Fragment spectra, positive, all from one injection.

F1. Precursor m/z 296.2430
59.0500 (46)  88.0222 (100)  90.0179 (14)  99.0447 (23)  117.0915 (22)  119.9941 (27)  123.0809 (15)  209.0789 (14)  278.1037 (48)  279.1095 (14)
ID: Tentative composition C14H34NO5+. This spectrum alone may not be enough to confirm it. Eluted at 522 s.

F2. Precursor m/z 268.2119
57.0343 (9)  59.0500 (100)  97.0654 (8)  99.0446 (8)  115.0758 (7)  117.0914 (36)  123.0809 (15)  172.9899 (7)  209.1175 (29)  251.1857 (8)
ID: Main product ions: 123.0809 C8H11O+, 117.0914 C6H13O2+, 59.0500 C3H7O+. Tentative composition C12H30NO5+. Estimated probability 0.57. Eluted at 520 s.
Ranked candidates for C12H26O5 [M+NH4]+: Tetrapropylene glycol, CC(O)COC(C)COC(C)COC(C)CO 38%; none of these 62%

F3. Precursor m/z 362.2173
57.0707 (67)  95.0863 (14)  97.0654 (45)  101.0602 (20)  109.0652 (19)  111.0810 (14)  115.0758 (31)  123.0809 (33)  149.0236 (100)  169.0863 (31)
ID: Fragment formulas: 149.0236 C8H5O3+, 97.0654 C6H9O+, 57.0707 C4H9+. Ion C17H32NO7+, likely [M+NH4]+ of C17H28O7; structure open. Estimated probability 0.70. Eluted at 521 s.

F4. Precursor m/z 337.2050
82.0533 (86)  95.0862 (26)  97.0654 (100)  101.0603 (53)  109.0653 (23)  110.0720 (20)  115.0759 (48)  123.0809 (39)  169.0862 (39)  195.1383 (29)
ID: Small ions: 123.0809 C8H11O+, 115.0759 C6H11O2+, 110.0720 C5H8N3+, 109.0653 C7H9O+, 101.0603 C5H9O2+, 97.0654 C6H9O+, 95.0862 C7H11+. Commonly read as 110.0720 (histidine immonium), though other structures fit. No confident formula. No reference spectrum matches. Eluted at 521 s.

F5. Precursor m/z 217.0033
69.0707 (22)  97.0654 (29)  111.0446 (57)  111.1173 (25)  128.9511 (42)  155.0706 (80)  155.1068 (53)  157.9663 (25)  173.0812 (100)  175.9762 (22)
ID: Likely inorganic or metal-containing ion. Estimated probability 0.80. Eluted at 520 s.

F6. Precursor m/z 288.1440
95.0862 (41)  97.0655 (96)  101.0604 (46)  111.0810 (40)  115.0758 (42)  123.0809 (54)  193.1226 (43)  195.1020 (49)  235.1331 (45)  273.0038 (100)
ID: Small ions: 123.0809 C8H11O+, 115.0758 C6H11O2+, 111.0810 C7H11O+, 101.0604 C5H9O2+, 97.0655 C6H9O+, 95.0862 C7H11+. No confident formula. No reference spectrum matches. Eluted at 522 s.

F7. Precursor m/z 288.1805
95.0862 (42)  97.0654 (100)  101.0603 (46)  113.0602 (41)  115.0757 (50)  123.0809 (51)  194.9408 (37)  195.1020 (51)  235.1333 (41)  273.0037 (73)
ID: Ion C14H26NO5+, likely [M+NH4]+ of C14H22O5; structure open. Estimated probability 0.85. Eluted at 520 s.

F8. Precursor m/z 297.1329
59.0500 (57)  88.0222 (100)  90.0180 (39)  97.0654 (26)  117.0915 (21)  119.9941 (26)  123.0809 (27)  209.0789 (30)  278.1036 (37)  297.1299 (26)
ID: Small ions: 123.0809 C8H11O+, 117.0915 C6H13O2+, 97.0654 C6H9O+, 59.0500 C3H7O+. No confident formula. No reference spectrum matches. Eluted at 522 s.

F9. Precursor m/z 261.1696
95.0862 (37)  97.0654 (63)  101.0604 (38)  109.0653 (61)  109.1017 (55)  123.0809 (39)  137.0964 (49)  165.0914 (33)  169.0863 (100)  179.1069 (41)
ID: Small ions: 109.1017 C8H13+, 101.0604 C5H9O2+, 97.0654 C6H9O+, 95.0862 C7H11+. Tentative formulas, best first: C13H25O5+ (score 0.46, explains 75%). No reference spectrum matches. Eluted at 520 s.

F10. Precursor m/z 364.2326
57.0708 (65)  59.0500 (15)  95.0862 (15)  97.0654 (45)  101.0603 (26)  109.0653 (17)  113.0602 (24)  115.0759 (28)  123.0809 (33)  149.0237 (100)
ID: Small ions: 123.0809 C8H11O+, 115.0759 C6H11O2+, 113.0602 C6H9O2+, 109.0653 C7H9O+, 101.0603 C5H9O2+, 97.0654 C6H9O+, 59.0500 C3H7O+, 57.0708 C4H9+. No confident formula. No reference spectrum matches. Eluted at 521 s.

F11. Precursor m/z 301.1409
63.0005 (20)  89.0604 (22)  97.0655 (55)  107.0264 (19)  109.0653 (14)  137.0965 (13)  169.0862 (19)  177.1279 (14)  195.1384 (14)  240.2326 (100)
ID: Tentative composition C16H22NaO4+. Another ion of the same compound would help confirm this. Estimated probability 0.57. Eluted at 521 s.

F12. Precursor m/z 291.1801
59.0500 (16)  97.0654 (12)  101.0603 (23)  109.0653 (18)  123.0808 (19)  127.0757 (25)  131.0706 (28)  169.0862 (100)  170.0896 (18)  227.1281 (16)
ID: Small ions: 127.0757 C7H11O2+, 123.0808 C8H11O+, 109.0653 C7H9O+, 101.0603 C5H9O2+, 97.0654 C6H9O+, 59.0500 C3H7O+. Tentative formulas, best first: C14H27O6+ (score 0.32, explains 74%). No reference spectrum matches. Eluted at 520 s.

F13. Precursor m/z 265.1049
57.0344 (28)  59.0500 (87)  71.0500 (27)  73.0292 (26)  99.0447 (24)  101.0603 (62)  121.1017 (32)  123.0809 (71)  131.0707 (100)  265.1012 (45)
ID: Ion C12H18NaO5+, likely [M+Na]+ of C12H18O5; structure open. Another ion of the same compound would help confirm this. Estimated probability 0.88. Eluted at 522 s.

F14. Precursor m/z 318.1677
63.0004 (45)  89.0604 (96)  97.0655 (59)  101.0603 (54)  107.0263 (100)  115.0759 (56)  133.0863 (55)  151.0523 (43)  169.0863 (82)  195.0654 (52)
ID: Small ions: 115.0759 C6H11O2+, 101.0603 C5H9O2+, 97.0655 C6H9O+, 89.0604 C4H9O2+. Commonly read as 89.0604 (polyethylene glycol unit), though other structures fit. No confident formula. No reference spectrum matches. Eluted at 520 s.

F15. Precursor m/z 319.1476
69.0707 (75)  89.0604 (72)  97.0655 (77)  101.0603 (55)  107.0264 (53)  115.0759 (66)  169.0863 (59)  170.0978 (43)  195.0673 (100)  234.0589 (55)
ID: Composition C17H23N2O2S+; not identified further. Likely class: Naphthalenes. This scan alone may not settle the call. Estimated probability 0.96. Eluted at 521 s.

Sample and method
Source given for the study: environmental samples
Sample metadata: material: fracking fluid; method: amino acid targeted analysis
Dataset: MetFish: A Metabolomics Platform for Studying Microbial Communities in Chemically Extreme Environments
